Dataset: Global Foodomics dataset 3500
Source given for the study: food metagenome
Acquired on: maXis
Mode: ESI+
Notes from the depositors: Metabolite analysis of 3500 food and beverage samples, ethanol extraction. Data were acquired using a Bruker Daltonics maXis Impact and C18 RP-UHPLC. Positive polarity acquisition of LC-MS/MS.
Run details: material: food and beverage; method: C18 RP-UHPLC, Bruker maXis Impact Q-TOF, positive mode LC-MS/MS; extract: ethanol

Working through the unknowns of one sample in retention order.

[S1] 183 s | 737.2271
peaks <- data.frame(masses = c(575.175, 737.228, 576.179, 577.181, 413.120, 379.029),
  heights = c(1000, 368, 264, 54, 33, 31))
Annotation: Mass differences fit C6H10O5 to 575.175. Ion C32H42NaO18+, likely [M+Na]+ of C32H42O18; structure open. Estimated probability 0.81.

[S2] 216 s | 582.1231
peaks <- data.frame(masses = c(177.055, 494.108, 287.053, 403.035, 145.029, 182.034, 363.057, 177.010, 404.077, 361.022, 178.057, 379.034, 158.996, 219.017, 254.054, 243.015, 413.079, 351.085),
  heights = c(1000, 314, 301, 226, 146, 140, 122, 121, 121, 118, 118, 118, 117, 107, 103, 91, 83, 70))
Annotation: Ranked ion formulas (unconfirmed): C18H31N3NaO13P2+ (score 0.16, explains 100%).

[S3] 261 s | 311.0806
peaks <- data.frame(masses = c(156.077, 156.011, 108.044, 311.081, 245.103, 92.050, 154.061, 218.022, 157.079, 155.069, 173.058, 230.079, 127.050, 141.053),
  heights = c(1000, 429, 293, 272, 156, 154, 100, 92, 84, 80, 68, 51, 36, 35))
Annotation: Fragments: 245.103 C12H13N4O2+, 156.077 C6H10N3O2+, 156.011 C6H6NO2S+, 108.044 C6H6NO+. Likely Sulfadimethoxine, COc1cc(NS(=O)(=O)c2ccc(N)cc2)nc(OC)n1 (C12H14N4O4S, [M+H]+). Estimated probability 0.79.
Candidates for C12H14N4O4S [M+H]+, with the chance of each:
  79% Sulfadimethoxine, COc1cc(NS(=O)(=O)c2ccc(N)cc2)nc(OC)n1
  9% sulphamoprine, COc1cc(OC)nc(NS(=O)(=O)c2ccc(N)cc2)n1
  5% Sulfadoxine, COc1ncnc(NS(=O)(=O)c2ccc(N)cc2)c1OC
  7% other

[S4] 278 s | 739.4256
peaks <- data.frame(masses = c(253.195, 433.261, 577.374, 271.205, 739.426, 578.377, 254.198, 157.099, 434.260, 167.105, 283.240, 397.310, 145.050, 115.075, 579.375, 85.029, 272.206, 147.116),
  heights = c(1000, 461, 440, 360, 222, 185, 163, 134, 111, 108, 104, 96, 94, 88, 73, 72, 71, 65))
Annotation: Mass differences fit C6H10O5 to 577.374. Main product ions: 577.374 C33H53O8+, 283.240 C21H31+, 271.205 C19H27O+, 253.195 C19H25+. [M+H-H2O]+ of C39H64O14; a weak lead is CC(CCC1(O)OC2CC3C4CC=C5CC(OC6OC(CO)C(O)C(O)C6O)CCC5(C)C4CCC3(C)C2C1C)COC1OC(CO)C(O)C(O)C1O or something close to it. Estimated probability 0.51.
Candidates, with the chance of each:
  13% CC(CCC1(O)OC2CC3C4CC=C5CC(OC6OC(CO)C(O)C(O)C6O)CCC5(C)C4CCC3(C)C2C1C)COC1OC(CO)C(O)C(O)C1O as [M+H-H2O]+
  13% Funkioside C, CC1CCC2(OC1)OC1CC3C4CC=C5CC(OC6OC(CO)C(OC7OC(CO)C(O)C(O)C7O)C(O)C6O)CCC5(C)C4CCC3(C)C1C2C as [M+H]+
  7% Melongoside F, CC1CCC2(OC1)OC1CC3C4CC=C5CC(OC6OC(CO)C(O)C(O)C6OC6OC(CO)C(O)C(O)C6O)CCC5(C)C4CCC3(C)C1C2C as [M+H]+
  4% CC1CCC2(OC1)OC1CC3C4CC=C5CC(OC6OC(CO)C(O)C(OC7OC(CO)C(O)C(O)C7O)C6O)CCC5(C)C4CCC3(C)C1C2C as [M+H]+
  63% other

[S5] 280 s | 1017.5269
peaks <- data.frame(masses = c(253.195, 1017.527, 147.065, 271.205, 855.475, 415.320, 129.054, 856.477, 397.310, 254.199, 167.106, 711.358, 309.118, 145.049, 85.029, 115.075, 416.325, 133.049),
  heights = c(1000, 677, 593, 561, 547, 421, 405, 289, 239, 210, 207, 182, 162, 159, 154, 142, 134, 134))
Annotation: Mass differences fit C6H10O5 to 855.475. Fragments: 415.320 C27H43O3+, 271.205 C19H27O+, 253.195 C19H25+, 147.065 C6H11O4+. [M+H-H2O]+ of C50H82O22; a weak lead is coreajaponins A, CC(CCC1(O)OC2CC3C4CC=C5CC(OC6OC(CO)C(OC7OCC(O)C(O)C7O)C(O)C6OC6OC(C)C(O)C(O)C6O)CCC5(C)C4CCC3(C)C2C1C)COC1OC(CO)C(O)C(O)C1O or something close to it. Estimated probability 0.52.

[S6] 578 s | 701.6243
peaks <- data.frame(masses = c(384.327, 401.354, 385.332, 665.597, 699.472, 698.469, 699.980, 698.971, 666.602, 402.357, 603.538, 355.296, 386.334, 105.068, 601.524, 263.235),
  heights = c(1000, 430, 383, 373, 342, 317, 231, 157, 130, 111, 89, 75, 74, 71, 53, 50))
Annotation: Assigned ions: 665.597 C44H77N2O2+, 401.354 C26H45N2O+, 384.327 C26H42NO+. Best ion formula, uncertain: C44H81N2O4+. Estimated probability 0.67.
Candidates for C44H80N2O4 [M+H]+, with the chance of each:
  15% CCCCCCC(O)CCCCCCCCCCC(=O)NCc1cccc(CNC(=O)CCCCCCCCCCC(O)CCCCCC)c1
  9% CCCCCCC(O)CCCCCCCCCCC(=O)NCc1ccc(CNC(=O)CCCCCCCCCCC(O)CCCCCC)cc1
  4% CCCC(O)CCCCCCCCCCCCCC(=O)NCc1cccc(CNC(=O)CCCCCCCCCCCCCC(O)CCC)c1
  3% CCC(O)CCCCCCCCCCCCCCC(=O)NCc1cccc(CNC(=O)CCCCCCCCCCCCCCC(O)CC)c1
  3% CCCC(O)CCCCCCCCCCCCCC(=O)NCc1ccc(CNC(=O)CCCCCCCCCCCCCC(O)CCC)cc1
  66% other

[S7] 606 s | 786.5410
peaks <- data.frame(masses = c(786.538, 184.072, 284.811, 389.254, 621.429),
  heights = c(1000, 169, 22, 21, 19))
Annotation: Best ion formula, uncertain: C46H77NO7P+. A better scan would help confirm this. Estimated probability 0.66.

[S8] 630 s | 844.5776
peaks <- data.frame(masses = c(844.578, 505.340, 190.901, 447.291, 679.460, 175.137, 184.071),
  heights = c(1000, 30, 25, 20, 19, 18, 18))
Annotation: Best ion formula, uncertain: C47H84NNaO8P+.

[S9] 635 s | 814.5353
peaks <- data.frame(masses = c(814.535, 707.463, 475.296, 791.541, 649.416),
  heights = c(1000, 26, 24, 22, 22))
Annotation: The ion is C47H77NO8P+. A better scan would help confirm this. Estimated probability 0.92.

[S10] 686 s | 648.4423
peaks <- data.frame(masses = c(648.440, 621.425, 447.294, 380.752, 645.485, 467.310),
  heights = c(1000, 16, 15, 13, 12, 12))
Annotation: Best ion formula, uncertain: C39H63NNaO3S+. A better scan would help confirm this.

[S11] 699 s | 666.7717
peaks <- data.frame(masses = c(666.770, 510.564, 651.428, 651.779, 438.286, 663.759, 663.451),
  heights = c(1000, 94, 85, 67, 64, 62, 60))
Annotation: Likely inorganic or metal-containing ion. A better scan would help confirm this. Estimated probability 0.78.

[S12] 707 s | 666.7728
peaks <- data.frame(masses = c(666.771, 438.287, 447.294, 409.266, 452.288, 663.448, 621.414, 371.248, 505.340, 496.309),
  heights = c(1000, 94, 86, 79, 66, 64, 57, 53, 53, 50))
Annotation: Likely inorganic or metal-containing ion. A better scan would help confirm this. Estimated probability 0.59.

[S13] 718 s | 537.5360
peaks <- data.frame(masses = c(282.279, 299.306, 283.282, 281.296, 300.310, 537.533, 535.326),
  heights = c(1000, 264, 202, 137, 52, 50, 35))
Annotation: Main product ions: 299.306 C18H39N2O+, 282.279 C18H36NO+, 281.296 C18H37N2+. [M+H]+ of C34H68N2O2; a weak lead is N-[2-(hexadecanoylamino)ethyl]hexadecanamide, CCCCCCCCCCCCCCCC(=O)NCCNC(=O)CCCCCCCCCCCCCCC or something close to it. Estimated probability 0.68.
Candidates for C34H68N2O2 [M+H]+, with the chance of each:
  68% N-[2-(hexadecanoylamino)ethyl]hexadecanamide, CCCCCCCCCCCCCCCC(=O)NCCNC(=O)CCCCCCCCCCCCCCC
  32% other

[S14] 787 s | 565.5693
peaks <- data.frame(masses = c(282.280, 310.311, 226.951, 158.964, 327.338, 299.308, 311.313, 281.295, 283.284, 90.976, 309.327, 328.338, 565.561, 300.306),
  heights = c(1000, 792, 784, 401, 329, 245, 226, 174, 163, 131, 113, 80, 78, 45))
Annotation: Likely N-[2-(hexadecanoylamino)ethyl]octadecanamide, CCCCCCCCCCCCCCCCCC(=O)NCCNC(=O)CCCCCCCCCCCCCCC or a close isomer (C36H72N2O2, [M+H]+). Likely class: Fatty Acyls. A better scan would help confirm this. Estimated probability 0.71.
Candidates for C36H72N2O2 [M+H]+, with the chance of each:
  71% N-[2-(hexadecanoylamino)ethyl]octadecanamide, CCCCCCCCCCCCCCCCCC(=O)NCCNC(=O)CCCCCCCCCCCCCCC
  29% other

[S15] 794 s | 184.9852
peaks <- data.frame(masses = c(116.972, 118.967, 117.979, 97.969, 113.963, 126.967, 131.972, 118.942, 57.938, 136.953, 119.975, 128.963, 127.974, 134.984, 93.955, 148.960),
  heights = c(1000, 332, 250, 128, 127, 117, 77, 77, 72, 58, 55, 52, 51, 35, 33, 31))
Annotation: Likely inorganic or metal-containing ion. Estimated probability 0.80.

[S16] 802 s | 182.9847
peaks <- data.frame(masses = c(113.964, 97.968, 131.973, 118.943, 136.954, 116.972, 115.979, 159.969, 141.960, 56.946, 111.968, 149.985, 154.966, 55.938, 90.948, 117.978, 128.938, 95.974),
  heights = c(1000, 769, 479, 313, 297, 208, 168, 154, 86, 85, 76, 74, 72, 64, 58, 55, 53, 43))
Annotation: Likely inorganic or metal-containing ion. Estimated probability 0.80.
